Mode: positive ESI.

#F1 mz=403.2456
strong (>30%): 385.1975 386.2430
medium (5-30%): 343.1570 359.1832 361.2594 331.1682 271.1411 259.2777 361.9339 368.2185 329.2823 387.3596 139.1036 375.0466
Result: Tentative composition C22H36NaO5+. Some main peaks are unassigned, so the spectrum may be mixed. RT = 2.2 min

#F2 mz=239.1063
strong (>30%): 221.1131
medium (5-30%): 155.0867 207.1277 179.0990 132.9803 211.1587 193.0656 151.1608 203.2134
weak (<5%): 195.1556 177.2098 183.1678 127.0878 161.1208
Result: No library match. Formula: undetermined. Mass differences fit C2H6O to 193.0656. Fragments with one fitting formula: 155.0867 C12H11+. RT = 2.7 min

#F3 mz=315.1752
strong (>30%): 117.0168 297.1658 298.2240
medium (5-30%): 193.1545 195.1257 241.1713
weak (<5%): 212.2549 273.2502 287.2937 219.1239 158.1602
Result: Tentative composition C23H23O+. A better scan would help confirm this. Some main peaks are unassigned, so the spectrum may be mixed. RT = 3.8 min

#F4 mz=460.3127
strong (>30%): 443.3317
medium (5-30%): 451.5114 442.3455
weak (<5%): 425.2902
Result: Tentative composition C20H46NO10+. This ion alone may not settle the call. Some main peaks are unassigned, so the spectrum may be mixed. RT = 4.3 min

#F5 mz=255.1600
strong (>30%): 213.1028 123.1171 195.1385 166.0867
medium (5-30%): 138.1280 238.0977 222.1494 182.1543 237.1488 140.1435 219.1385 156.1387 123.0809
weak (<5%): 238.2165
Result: Fragments: 237.1488 C14H21O3+, 195.1385 C12H19O2+, 123.1171 C9H15+. Tentative composition C14H23O4+. RT = 5.2 min

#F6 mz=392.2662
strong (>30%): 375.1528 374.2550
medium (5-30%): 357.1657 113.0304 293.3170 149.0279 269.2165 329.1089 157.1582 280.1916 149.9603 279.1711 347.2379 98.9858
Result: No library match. Formula: undetermined. Mass differences fit H2O to 374.2550. RT = 6.0 min

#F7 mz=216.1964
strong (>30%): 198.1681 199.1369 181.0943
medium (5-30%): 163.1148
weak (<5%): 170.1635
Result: Tentative composition C12H26NO2+. A better scan would help confirm this. Some main peaks are unassigned, so the spectrum may be mixed. RT = 6.1 min

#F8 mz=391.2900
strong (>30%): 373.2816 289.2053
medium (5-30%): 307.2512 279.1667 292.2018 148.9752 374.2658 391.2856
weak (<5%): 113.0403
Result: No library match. Ranked ion formulas (unconfirmed): C18H39N4O5+ (score 0.40, explains 62%). Mass differences fit H2O to 373.2816. RT = 6.1 min

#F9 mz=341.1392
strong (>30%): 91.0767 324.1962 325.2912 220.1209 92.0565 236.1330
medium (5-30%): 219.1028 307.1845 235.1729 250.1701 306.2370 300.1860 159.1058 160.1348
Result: Composition C20H21O5+; not identified further. A better scan would help confirm this. Some main peaks are unassigned, so the spectrum may be mixed. RT = 6.5 min

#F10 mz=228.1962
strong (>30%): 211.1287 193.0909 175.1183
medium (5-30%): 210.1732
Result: Tentative composition C13H26NO2+. Some main peaks are unassigned, so the spectrum may be mixed. RT = 6.7 min

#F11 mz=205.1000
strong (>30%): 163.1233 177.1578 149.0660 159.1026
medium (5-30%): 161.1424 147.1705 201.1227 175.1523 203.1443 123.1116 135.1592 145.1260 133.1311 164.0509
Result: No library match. Formula: undetermined. RT = 6.7 min

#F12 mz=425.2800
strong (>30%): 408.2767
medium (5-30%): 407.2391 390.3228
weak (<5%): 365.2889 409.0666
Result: Tentative composition C26H37N2O3+. Likely class: Azaspirodecane derivatives. Estimated probability 0.77. RT = 6.8 min

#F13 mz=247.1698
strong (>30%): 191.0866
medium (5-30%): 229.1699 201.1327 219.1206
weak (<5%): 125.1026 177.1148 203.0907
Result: Composition C16H23O2+; not identified further. A better scan would help confirm this. Some main peaks are unassigned, so the spectrum may be mixed. RT = 9.7 min

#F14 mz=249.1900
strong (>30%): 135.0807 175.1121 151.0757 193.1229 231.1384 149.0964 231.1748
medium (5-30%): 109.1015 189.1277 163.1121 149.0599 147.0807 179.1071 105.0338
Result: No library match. Formula: undetermined. RT = 9.7 min

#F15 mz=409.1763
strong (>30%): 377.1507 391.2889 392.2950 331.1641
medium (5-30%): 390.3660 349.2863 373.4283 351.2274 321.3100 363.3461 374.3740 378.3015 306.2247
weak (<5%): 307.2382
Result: Tentative composition C23H25N2O5+. RT = 10.9 min

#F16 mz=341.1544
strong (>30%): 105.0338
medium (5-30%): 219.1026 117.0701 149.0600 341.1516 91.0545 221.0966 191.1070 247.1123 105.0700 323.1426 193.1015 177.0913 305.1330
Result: Fragments: 221.0966 C16H13O+, 191.1070 C12H15O2+, 149.0600 C9H9O2+, 117.0701 C9H9+, 105.0338 C7H5O+, 91.0545 C7H7+. Tentative composition C24H21O2+. Estimated probability 0.86. RT = 12.0 min

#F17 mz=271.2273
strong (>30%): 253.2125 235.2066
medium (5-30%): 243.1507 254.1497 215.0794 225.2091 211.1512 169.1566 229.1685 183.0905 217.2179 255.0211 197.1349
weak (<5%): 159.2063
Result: Tentative composition C16H31O3+. Some main peaks are unassigned, so the spectrum may be mixed. RT = 12.1 min

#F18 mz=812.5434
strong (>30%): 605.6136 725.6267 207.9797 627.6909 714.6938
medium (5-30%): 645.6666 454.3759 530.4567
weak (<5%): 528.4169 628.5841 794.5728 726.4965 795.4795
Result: Tentative composition C44H79NO10P+. Some main peaks are unassigned, so the spectrum may be mixed. RT = 12.6 min

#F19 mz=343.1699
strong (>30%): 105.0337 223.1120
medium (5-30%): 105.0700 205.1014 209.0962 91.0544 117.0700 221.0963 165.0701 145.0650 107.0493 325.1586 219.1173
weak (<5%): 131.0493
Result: C24H23O2+; most likely C24H22O2 as [M+H]+. No structure assigned. Estimated probability 0.74. RT = 12.8 min.
Candidates for C24H22O2 [M+H]+, with the chance of each: 9% 1,3,6-triphenylhexane-1,6-dione, O=C(CCC(CC(=O)c1ccccc1)c1ccccc1)c1ccccc1 | 5% O=C(CC(C(=O)CCc1ccccc1)c1ccccc1)c1ccccc1 (in silico) | 86% none of these

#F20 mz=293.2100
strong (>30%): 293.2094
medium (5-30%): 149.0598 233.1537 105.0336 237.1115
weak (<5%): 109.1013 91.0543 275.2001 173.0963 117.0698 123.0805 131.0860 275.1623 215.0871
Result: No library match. Ranked ion formulas (unconfirmed): C18H29O3+ (score 0.76, explains 69%). Under C18H29O3+: main product ions: 233.1537 C15H21O2+, 149.0598 C9H9O2+, 109.1013 C8H13+, 105.0336 C7H5O+. Mass differences fit H2O to 275.2001. RT = 13.5 min

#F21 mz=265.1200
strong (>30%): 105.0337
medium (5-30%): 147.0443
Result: Main product ions: 147.0443 C9H7O2+, 105.0337 C7H5O+. Tentative composition C18H17O2+. Estimated probability 0.69. RT = 13.6 min

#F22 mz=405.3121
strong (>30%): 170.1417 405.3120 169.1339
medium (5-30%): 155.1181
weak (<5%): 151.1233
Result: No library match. Ranked ion formulas (unconfirmed): C24H41N2O3+ (score 0.64, explains 95%). If right, neutral C24H40N2O3, [M+H]+. Under C24H41N2O3+: peaks explained: 169.1339 C9H17N2O+, 155.1181 C8H15N2O+, 151.1233 C9H15N2+. RT = 14.1 min

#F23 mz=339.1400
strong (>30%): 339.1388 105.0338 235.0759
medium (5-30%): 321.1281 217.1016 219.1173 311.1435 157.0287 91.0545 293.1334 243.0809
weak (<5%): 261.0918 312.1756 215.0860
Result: Tentative composition C24H19O2+. Estimated probability 0.79. RT = 14.3 min

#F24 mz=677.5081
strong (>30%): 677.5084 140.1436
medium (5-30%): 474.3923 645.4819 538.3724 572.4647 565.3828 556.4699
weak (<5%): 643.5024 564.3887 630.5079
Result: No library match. Ranked ion formulas (unconfirmed): C39H69N2O7+ (score 0.12, explains 97%). Mass differences fit CH4O to 645.4819. Fragments with one fitting formula: 140.1436 C9H18N+. RT = 14.4 min

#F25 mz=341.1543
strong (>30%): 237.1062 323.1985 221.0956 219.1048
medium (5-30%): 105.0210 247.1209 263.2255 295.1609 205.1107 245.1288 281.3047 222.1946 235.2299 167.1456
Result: Tentative composition C24H21O2+. A better scan would help confirm this. Some main peaks are unassigned, so the spectrum may be mixed. RT = 14.7 min

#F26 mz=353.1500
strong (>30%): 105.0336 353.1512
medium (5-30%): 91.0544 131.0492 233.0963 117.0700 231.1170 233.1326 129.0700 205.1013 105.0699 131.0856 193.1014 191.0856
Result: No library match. Ranked ion formulas (unconfirmed): C20H21N2O4+ (score 0.90, explains 93%). If right, neutral C20H20N2O4, [M+H]+. Fragments with one fitting formula: 131.0856 C10H11+, 129.0700 C10H9+, 117.0700 C9H9+, 105.0699 C8H9+, 91.0544 C7H7+. RT = 15.0 min

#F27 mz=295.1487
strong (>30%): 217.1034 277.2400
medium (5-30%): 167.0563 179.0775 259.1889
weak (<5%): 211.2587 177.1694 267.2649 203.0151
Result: Tentative composition C23H19+. A better scan would help confirm this. Some main peaks are unassigned, so the spectrum may be mixed. RT = 15.8 min

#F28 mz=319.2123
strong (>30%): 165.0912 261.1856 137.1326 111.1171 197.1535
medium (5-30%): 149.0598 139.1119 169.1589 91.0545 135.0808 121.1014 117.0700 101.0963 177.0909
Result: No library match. Ranked ion formulas (unconfirmed): C17H27N4O2+ (score 0.24, explains 96%). Fragments with one fitting formula: 137.1326 C10H17+, 117.0700 C9H9+, 111.1171 C8H15+, 101.0963 C6H13O+, 91.0545 C7H7+. RT = 16.7 min

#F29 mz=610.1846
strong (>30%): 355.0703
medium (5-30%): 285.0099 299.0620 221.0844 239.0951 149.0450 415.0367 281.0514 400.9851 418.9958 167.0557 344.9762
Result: Likely siloxane background ion. Estimated probability 0.95. RT = 17.1 min

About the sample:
Organism: Homo sapiens
MS platform: LTQ Orbitrap Velos
Treatment: icMERS-CoV infection
Extract: MPLEx chloroform/methanol, lipid phase
Method: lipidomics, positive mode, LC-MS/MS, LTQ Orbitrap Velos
Time: 48 h
Material: primary human airway epithelial cells
Project: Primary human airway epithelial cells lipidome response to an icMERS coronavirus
